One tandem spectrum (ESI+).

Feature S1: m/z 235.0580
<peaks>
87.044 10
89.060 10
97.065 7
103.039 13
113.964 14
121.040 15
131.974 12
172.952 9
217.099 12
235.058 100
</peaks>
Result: Best ion formula, uncertain: C10H12NaO5+. This ion alone may not settle the call. Elutes at 0.7 min.

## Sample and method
Species: Homo sapiens
Mass spectrometer: Q Exactive
Study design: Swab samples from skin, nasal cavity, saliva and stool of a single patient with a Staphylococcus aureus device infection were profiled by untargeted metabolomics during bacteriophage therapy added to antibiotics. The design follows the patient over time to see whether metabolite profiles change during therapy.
This injection: clinical group: Staphylococcus aureus device infection; method: C18 reverse phase, positive ESI, Q Exactive; treatment: bacteriophage therapy with antibiotics; time: day 31; material: skin swab; extract: ethanol-water (1:1)
Dataset: Bacteriophage
Tags: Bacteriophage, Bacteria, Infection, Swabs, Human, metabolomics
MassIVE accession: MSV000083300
